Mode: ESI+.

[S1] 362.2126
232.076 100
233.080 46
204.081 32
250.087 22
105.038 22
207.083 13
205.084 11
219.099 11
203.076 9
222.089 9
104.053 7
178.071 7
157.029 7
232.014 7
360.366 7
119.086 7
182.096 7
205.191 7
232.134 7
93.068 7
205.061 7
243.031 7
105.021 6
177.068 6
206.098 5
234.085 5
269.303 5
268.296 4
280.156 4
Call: Ion formula probably C24H28NO2+. This ion alone may not settle the call. Estimated probability 0.89. Observed at 7.2 min.
Peak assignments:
  119.086: C9H11+
  182.096: C13H12N+
  204.081: C15H10N+
  206.098: C15H12N+
  232.076: C16H10NO+
  232.134: C14H18NO2+
  250.087: C16H12NO2+

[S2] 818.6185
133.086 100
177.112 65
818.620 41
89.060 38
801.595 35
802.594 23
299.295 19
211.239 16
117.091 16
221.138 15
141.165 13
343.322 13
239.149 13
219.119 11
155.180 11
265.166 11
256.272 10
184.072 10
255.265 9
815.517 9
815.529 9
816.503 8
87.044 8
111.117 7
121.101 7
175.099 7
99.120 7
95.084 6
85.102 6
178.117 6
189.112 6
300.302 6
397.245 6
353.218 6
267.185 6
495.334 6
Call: C41H88NO14+; most likely C41H84O14 as [M+NH4]+. No structure assigned. Class: Organooxygen compounds. Estimated probability 0.85. Observed at 7.4 min.
Ranked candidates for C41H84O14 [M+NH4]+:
  CCCCCCCCCCCCCCCOCCOCCOCCOCCOCCOCCOCCOCCOCCOCCOCCOCCOCCO, p=38%
  something else, p=62%
Peak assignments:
  85.102: C6H13+
  87.044: C4H7O2+
  89.060: C4H9O2+
  111.117: C8H15+
  117.091: C6H13O2+
  121.101: C9H13+
  133.086: C6H13O3+
  141.165: C10H21+
  155.180: C11H23+
  177.112: C8H17O4+
  189.112: C9H17O4+
  221.138: C10H21O5+
  239.149: C10H23O6+
  265.166: C12H25O6+
  299.295: C19H39O2+
  343.322: C21H43O3+
  353.218: C16H33O8+
  397.245: C18H37O9+
  801.595: C41H85O14+ (loss of NH3)
  818.620: C41H88NO14+ precursor

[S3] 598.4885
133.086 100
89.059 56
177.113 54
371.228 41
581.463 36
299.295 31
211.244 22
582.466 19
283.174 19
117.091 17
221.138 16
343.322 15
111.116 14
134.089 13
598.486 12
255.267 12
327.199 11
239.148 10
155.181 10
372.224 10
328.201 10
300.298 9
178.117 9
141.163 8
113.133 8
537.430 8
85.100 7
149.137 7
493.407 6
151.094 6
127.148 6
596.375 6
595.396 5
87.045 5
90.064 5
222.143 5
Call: [M+NH4]+ of C31H64O9; a weak lead is CCCCCCCCCCCCCCCOCCOCCOCCOCCOCCOCCOCCOCCO or something close to it. Class: Organooxygen compounds. Estimated probability 0.51. Observed at 7.5 min.
Ranked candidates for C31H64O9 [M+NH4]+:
  CCCCCCCCCCCCCCCOCCOCCOCCOCCOCCOCCOCCOCCO, p=41%
  something else, p=59%
Peak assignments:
  87.045: C4H7O2+
  111.116: C8H15+
  113.133: C8H17+
  117.091: C6H13O2+
  127.148: C9H19+
  239.148: C10H23O6+
  255.267: C17H35O+
  283.174: C12H27O7+
  299.295: C19H39O2+
  371.228: C16H35O9+
  372.224: C15H34NO9+
  581.463: C31H65O9+ (loss of NH3)
  598.486: C31H68NO9+ precursor

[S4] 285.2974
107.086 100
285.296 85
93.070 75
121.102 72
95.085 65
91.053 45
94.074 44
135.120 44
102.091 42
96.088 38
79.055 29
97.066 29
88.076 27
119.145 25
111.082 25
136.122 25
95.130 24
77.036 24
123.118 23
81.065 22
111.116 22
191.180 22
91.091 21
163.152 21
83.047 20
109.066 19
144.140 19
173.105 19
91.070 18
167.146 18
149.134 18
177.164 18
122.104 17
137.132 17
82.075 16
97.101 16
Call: Fragments with one fitting formula: 79.055 C6H7+. Observed at 7.7 min.

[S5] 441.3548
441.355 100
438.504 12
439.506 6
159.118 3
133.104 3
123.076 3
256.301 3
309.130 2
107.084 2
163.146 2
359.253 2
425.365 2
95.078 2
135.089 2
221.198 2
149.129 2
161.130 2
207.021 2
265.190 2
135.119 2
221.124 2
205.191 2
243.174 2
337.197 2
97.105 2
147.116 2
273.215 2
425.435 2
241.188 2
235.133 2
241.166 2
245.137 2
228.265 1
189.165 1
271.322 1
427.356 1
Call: Ion formula probably C24H50NaO5+. This ion alone may not settle the call. Observed at 7.9 min.

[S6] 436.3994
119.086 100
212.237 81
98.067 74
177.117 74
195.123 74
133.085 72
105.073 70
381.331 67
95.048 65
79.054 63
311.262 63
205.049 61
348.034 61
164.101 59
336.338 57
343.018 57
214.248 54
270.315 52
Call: Ion formula probably C24H54NO5+. Observed at 7.9 min.

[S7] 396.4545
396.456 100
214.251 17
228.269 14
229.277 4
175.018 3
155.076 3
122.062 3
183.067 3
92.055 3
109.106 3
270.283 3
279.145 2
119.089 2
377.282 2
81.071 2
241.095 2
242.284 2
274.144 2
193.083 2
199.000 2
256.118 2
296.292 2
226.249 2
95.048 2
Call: Ion formula probably C27H58N+. A better scan would help confirm this. Observed at 7.9 min.

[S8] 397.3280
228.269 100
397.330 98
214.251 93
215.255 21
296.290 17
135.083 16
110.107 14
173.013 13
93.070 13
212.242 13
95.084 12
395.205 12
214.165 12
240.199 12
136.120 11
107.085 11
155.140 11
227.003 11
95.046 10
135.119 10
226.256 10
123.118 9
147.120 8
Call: Fragments with one fitting formula: 123.118 C9H15+, 107.085 C8H11+, 93.070 C7H9+. Observed at 8.0 min.

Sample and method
Sample origin: Homo sapiens
Instrument: maXis
Method: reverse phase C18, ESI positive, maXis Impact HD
Time: clinic visit
Extract: methanol 100%
Material: face skin swab
Treatment: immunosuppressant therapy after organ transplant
Clinical group: transplant recipients, chronic illness
Side: Left
Study: ImmunosuppressantStudy Skin mzXML PUBLIC
Repository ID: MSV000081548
